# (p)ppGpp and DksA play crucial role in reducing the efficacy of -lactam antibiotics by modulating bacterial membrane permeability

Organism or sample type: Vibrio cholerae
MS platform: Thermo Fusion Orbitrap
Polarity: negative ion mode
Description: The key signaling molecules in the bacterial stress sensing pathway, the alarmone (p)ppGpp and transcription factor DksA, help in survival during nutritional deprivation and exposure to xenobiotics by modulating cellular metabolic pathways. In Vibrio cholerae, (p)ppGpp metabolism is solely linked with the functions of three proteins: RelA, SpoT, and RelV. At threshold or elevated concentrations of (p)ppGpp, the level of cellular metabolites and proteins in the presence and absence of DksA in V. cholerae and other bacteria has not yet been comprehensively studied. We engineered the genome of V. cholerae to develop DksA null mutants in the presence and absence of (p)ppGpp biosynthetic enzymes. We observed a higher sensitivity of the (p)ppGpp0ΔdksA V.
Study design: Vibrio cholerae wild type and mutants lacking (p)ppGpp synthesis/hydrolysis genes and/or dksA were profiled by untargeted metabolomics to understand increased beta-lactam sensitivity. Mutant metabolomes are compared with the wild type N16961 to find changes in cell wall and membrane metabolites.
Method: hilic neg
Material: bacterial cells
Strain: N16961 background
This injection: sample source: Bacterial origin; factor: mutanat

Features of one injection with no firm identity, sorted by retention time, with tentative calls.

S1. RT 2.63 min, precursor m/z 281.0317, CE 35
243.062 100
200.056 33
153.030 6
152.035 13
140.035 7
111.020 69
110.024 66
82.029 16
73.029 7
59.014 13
No annotation.

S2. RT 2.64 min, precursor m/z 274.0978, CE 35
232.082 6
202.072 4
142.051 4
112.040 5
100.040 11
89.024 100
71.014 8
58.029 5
Unknown.

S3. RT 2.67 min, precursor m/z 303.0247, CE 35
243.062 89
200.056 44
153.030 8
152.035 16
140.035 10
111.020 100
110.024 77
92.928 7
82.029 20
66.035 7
Unknown. The spectrum may be mixed.

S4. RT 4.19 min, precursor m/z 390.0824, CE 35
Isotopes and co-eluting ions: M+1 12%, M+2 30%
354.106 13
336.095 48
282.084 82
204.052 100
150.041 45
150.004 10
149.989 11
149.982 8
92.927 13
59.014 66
Likely formula C13H17N5O7 ([M+Cl]-, ion C13H17ClN5O7-). Likely class: Purine nucleosides. Another ion of the same compound would help confirm this. (p = 0.90).
Peak formulas, by exact mass: 336.095 C13H14N5O6-; 282.084 C10H12N5O5-; 204.052 C8H6N5O2-; 150.041 C5H4N5O-; 150.004 C3H4NO6-; 59.014 C2H3O2-

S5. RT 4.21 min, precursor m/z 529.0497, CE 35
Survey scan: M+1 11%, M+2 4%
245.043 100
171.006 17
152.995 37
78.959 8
Tentative formulas, best first: C19H18N2O14P- (score 0.10, explains 93%).

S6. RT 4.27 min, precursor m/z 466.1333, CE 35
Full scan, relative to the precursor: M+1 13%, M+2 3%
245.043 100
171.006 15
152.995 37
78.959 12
Tentative formulas, best first: C14H29NO14P- (score 0.89, explains 80%). Under C14H29NO14P-: assigned ions: 245.043 C6H14O8P-, 171.006 C3H8O6P-, 152.995 C3H6O5P-, 78.959 O3P-.

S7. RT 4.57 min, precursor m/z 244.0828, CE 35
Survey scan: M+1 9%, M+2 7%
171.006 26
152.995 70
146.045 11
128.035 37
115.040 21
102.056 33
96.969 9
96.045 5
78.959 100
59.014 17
Composition C10H14NO6-; not identified further. A better scan would help confirm this. Some main peaks are unassigned, so the spectrum may be mixed.

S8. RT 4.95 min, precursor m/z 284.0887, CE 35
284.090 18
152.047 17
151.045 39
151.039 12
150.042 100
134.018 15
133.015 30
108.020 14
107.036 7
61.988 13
No confident match or formula. The spectrum may be mixed.

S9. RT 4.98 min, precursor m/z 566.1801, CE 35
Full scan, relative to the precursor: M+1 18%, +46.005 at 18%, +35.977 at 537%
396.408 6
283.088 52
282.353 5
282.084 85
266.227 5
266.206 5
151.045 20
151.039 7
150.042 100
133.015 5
Composition C20H25N10O10-; not identified further. What was isolated is the M+1 isotope of that ion. (p = 0.97)

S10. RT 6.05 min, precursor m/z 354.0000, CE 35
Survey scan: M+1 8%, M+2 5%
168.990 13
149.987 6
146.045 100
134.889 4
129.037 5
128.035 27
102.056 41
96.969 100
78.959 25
Tentative formulas, best first: C6H14NO12P2- (score 0.63, explains 91%). Under C6H14NO12P2-: main product ions: 168.990 C3H6O6P-, 146.045 C5H8NO4-, 128.035 C5H6NO3-, 102.056 C4H8NO2-, 96.969 H2O4P-, 78.959 O3P-.

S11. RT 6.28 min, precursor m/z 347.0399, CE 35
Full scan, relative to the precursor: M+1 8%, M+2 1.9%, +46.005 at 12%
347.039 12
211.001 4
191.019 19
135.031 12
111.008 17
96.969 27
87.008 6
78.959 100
Likely Inosine-5'-monophosphate, O=c1nc[nH]c2c1ncn2C1OC(COP(=O)(O)O)C(O)C1O (C10H13N4O8P, [M-H]-). Likely class: Purine nucleotides. (p = 0.86).
Ranked candidates for C10H13N4O8P [M-H]-: Inosine-5'-monophosphate, O=c1nc[nH]c2c1ncn2C1OC(COP(=O)(O)O)C(O)C1O 0.86; none of these 0.14
Peak formulas, by exact mass: 347.039 C10H12N4O8P- (precursor); 211.001 C5H8O7P-; 135.031 C5H3N4O-; 111.008 C5H3O3-; 96.969 H2O4P- dihydrogen phosphate; 87.008 C3H3O3-; 78.959 O3P- metaphosphate

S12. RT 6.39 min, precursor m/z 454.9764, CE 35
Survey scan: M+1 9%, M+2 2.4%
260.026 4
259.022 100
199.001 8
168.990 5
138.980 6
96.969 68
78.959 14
Not annotated.

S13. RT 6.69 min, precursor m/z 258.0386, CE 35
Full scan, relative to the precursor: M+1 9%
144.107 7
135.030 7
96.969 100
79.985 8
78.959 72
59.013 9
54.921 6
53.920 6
[M-H]- of C6H14NO8P; best candidate, uncertain: O=C(O)CNCC(O)C(O)COP(=O)(O)O. (p = 0.53).
Ranked candidates for C6H14NO8P [M-H]-: O=C(O)CNCC(O)C(O)COP(=O)(O)O 0.53; Glucosamine 6-phosphate, NC1C(O)OC(COP(=O)(O)O)C(O)C1O 0.11; Glucosamine-1P, NC1C(OP(=O)(O)O)OC(CO)C(O)C1O 0.10; 2-(2,3-dihydroxypropylamino)-3-phosphonooxypropanoic acid, O=C(O)C(COP(=O)(O)O)NCC(O)CO 0.09; NC(C=O)C(O)C(O)C(O)COP(=O)(O)O 0.03; none of these 0.14
Peak formulas, by exact mass: 135.030 C4H7O5-; 96.969 H2O4P-; 78.959 O3P-; 59.013 C2H3O2-

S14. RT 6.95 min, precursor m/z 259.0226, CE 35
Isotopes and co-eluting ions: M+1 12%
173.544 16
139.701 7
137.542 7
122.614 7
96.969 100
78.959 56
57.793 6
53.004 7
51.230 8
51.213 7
Likely formula C6H13O9P ([M-H]-, ion C6H12O9P-). (p = 0.97).
Peak formulas, by exact mass: 96.969 H2O4P-; 78.959 O3P-; 53.004 C3HO-

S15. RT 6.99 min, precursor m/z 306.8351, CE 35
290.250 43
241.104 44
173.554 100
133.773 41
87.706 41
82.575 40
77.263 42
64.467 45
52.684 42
Reads as salt cluster ion (H4O8ClP2K2-). A better scan would help confirm this. (p = 0.90)

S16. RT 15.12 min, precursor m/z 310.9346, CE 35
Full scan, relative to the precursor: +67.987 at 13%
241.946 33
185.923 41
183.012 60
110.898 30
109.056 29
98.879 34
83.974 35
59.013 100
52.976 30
Likely inorganic or metal-containing ion. (p = 0.65)

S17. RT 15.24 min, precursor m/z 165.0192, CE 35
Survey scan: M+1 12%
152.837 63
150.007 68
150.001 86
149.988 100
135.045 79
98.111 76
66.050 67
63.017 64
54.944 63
Best ion formula, uncertain: C8H5O4-. Some main peaks are unassigned, so the spectrum may be mixed.

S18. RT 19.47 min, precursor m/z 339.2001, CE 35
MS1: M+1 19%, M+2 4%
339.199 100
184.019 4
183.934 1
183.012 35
Best ion formula, uncertain: C19H31O3S-. (p = 0.54).
Peak formulas, by exact mass: 339.199 C19H31O3S- (precursor); 184.019 C8H8O3S-•; 183.012 C8H7O3S-

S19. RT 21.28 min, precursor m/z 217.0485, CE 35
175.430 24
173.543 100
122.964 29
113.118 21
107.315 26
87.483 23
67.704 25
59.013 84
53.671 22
Composition C6H14ClO6-; not identified further. Another ion of the same compound would help confirm this. Some main peaks are unassigned, so the spectrum may be mixed.

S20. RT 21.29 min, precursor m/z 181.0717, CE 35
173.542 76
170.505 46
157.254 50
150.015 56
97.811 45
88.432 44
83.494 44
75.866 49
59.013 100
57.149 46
Likely formula C6H14O6 ([M-H]-, ion C6H13O6-). Some main peaks are unassigned, so the spectrum may be mixed. The spectrum may be mixed.
